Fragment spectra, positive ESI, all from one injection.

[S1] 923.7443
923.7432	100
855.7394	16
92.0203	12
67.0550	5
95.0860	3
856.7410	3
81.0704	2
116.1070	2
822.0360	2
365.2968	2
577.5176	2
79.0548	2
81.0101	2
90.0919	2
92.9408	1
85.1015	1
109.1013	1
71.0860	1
Ion formula C57H104KO6+; adduct and structure open. This ion alone may not settle the call. Eluted at 18.9 min.

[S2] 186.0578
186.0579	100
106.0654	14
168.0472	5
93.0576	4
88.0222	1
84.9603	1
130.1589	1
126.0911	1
Ion formula probably C8H12NO2S+. Eluted at 18.9 min.
Annotated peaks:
88.0222 = C3H6NS+
93.0576 = C6H7N+•
106.0654 = C7H8N+
126.0911 = C7H12NO+
168.0472 = C8H10NOS+
186.0579 = C8H12NO2S+ precursor

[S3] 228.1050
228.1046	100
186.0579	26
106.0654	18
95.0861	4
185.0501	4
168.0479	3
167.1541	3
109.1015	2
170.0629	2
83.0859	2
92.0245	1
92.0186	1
Ion formula probably C11H18NO2S+. This spectrum alone may not be enough to confirm it. Eluted at 19.0 min.
Annotated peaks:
83.0859 = C6H11+
95.0861 = C7H11+
106.0654 = C7H8N+
109.1015 = C8H13+
168.0479 = C8H10NOS+
170.0629 = C8H12NOS+
185.0501 = C8H11NO2S+•
186.0579 = C8H12NO2S+
228.1046 = C11H18NO2S+ precursor

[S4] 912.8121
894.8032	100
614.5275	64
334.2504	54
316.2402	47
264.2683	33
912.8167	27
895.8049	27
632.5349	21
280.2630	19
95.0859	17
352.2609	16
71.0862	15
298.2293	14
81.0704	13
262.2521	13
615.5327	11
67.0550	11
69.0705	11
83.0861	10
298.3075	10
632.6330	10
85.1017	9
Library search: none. No confident formula. Precursor loses H2O to 894.8032. By mass alone: 95.0859 C7H11+, 85.1017 C6H13+, 83.0861 C6H11+, 81.0704 C6H9+, 71.0862 C5H11+, 69.0705 C5H9+. Eluted at 19.0 min.

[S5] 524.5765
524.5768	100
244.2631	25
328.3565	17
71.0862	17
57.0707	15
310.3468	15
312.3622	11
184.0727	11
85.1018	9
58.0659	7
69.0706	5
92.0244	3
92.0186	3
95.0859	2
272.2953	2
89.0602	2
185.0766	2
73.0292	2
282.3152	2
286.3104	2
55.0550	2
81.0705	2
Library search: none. No confident formula. By mass alone: 95.0859 C7H11+, 92.0244 C4H2N3+, 89.0602 C4H9O2+, 85.1018 C6H13+, 81.0705 C6H9+, 71.0862 C5H11+, 69.0706 C5H9+. Eluted at 19.0 min.

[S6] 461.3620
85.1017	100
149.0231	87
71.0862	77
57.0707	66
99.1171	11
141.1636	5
Tentatively CC(C)CCCCCCCCOC(=O)c1ccccc1C(=O)OCCCCCCCC(C)C or a related isomer (C29H48O4, [M+H]+). Likely class: Benzene and substituted derivatives. Eluted at 19.0 min.
Candidates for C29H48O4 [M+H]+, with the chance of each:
CC(C)CCCCCCCCOC(=O)c1ccccc1C(=O)OCCCCCCCC(C)C 0.16
1-O-decyl 2-O-undecyl benzene-1,2-dicarboxylate, CCCCCCCCCCCOC(=O)c1ccccc1C(=O)OCCCCCCCCCC 0.08
CC(C)CCCCCCCCCCOC(=O)c1ccccc1C(=O)OCCCCCC(C)C 0.05
1-O-decyl 2-O-(9-methyldecyl) benzene-1,2-dicarboxylate, CCCCCCCCCCOC(=O)c1ccccc1C(=O)OCCCCCCCCC(C)C 0.04
2-O-(8-methylnonyl) 1-O-undecyl benzene-1,2-dicarboxylate, CCCCCCCCCCCOC(=O)c1ccccc1C(=O)OCCCCCCCC(C)C 0.03
none of these 0.64
Annotated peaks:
57.0707 = C4H9+
71.0862 = C5H11+
85.1017 = C6H13+
99.1171 = C7H15+
141.1636 = C10H21+
149.0231 = C8H5O3+

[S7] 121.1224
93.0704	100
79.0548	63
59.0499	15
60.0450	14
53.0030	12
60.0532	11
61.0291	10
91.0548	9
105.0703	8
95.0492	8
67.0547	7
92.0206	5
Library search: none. No confident formula. Eluted at 19.0 min.

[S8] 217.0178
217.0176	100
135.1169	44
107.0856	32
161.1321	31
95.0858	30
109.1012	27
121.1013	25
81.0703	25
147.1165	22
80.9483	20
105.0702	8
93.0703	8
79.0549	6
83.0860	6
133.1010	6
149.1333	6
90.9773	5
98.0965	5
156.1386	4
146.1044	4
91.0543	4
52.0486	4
Reads as inorganic or metal-containing ion. A better scan would help confirm this. Eluted at 19.0 min.

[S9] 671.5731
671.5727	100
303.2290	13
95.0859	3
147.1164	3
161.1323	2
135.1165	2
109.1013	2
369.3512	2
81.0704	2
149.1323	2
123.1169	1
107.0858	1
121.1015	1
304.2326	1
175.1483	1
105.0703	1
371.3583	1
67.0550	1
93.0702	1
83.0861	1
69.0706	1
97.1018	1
Ion formula C45H76NaO2+; adduct and structure open. Likely class: Steroids and steroid derivatives. Eluted at 19.0 min.
Annotated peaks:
67.0550 = C5H7+
69.0706 = C5H9+
81.0704 = C6H9+
83.0861 = C6H11+
93.0702 = C7H9+
95.0859 = C7H11+
97.1018 = C7H13+
105.0703 = C8H9+
107.0858 = C8H11+
109.1013 = C8H13+
121.1015 = C9H13+
123.1169 = C9H15+
135.1165 = C10H15+
147.1164 = C11H15+
149.1323 = C11H17+
161.1323 = C12H17+
175.1483 = C13H19+
671.5727 = C45H76NaO2+ precursor

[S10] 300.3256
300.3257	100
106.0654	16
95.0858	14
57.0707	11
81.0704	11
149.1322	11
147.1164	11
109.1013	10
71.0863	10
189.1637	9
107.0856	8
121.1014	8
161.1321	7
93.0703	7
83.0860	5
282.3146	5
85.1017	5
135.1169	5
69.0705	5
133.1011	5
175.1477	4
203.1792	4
Ion formula C19H42NO+; adduct and structure open. May be an in-source fragment. Eluted at 19.0 min.

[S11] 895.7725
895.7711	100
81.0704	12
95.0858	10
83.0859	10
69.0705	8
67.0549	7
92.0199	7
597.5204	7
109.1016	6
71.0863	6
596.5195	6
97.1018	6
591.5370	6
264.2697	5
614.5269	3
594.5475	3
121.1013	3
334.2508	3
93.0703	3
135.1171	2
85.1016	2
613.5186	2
Ion formula probably C56H104NaO6+. Eluted at 19.1 min.
Annotated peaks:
67.0549 = C5H7+
69.0705 = C5H9+
71.0863 = C5H11+
81.0704 = C6H9+
83.0859 = C6H11+
85.1016 = C6H13+
93.0703 = C7H9+
95.0858 = C7H11+
97.1018 = C7H13+
109.1016 = C8H13+
121.1013 = C9H13+
135.1171 = C10H15+
334.2508 = C21H34O3+•
591.5370 = C38H71O4+
895.7711 = C56H104NaO6+ precursor

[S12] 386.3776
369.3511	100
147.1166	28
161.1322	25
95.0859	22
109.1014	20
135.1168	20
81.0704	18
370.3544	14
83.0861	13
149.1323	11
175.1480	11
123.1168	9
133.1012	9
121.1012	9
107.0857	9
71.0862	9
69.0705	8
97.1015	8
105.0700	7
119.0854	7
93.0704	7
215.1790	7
Ion formula C27H48N+; adduct and structure open. Eluted at 19.1 min.
Annotated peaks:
69.0705 = C5H9+
71.0862 = C5H11+
81.0704 = C6H9+
83.0861 = C6H11+
93.0704 = C7H9+
95.0859 = C7H11+
97.1015 = C7H13+
105.0700 = C8H9+
107.0857 = C8H11+
109.1014 = C8H13+
119.0854 = C9H11+
121.1012 = C9H13+
123.1168 = C9H15+
133.1012 = C10H13+
135.1168 = C10H15+
147.1166 = C11H15+
149.1323 = C11H17+
161.1322 = C12H17+
175.1480 = C13H19+
215.1790 = C16H23+

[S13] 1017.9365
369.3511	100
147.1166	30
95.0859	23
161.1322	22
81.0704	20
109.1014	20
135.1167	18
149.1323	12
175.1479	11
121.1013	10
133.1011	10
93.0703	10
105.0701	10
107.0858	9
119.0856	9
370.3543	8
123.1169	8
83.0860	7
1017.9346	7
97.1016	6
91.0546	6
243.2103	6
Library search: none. No confident formula. By mass alone: 149.1323 C11H17+, 135.1167 C10H15+, 133.1011 C10H13+, 123.1169 C9H15+, 121.1013 C9H13+, 119.0856 C9H11+, 109.1014 C8H13+, 107.0858 C8H11+, 105.0701 C8H9+, 97.1016 C7H13+, 95.0859 C7H11+, 93.0703 C7H9+, 91.0546 C7H7+, 83.0860 C6H11+, 81.0704 C6H9+. Eluted at 19.1 min.

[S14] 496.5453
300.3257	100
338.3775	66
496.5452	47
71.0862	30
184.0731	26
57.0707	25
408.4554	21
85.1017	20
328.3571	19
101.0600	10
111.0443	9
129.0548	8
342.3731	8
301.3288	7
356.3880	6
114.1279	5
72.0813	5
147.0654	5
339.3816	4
Ion formula C33H70NO+; adduct and structure open. Eluted at 19.1 min.

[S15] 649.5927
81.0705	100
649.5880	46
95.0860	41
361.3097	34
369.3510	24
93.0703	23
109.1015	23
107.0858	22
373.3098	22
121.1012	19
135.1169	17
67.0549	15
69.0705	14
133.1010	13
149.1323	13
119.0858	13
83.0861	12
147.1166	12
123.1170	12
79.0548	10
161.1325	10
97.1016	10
A weak lead: CE 18:2, C45H76O2, [M+H]+. Eluted at 19.1 min.
Annotated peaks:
67.0549 = C5H7+
69.0705 = C5H9+
79.0548 = C6H7+
81.0705 = C6H9+
83.0861 = C6H11+
93.0703 = C7H9+
95.0860 = C7H11+
97.1016 = C7H13+
107.0858 = C8H11+
109.1015 = C8H13+
119.0858 = C9H11+
121.1012 = C9H13+
123.1170 = C9H15+
133.1010 = C10H13+
135.1169 = C10H15+
147.1166 = C11H15+
149.1323 = C11H17+
161.1325 = C12H17+
373.3098 = C25H41O2+
649.5880 = C45H77O2+ precursor

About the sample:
Sample origin: Homo sapiens
Instrument: Q-Exactive MS
Study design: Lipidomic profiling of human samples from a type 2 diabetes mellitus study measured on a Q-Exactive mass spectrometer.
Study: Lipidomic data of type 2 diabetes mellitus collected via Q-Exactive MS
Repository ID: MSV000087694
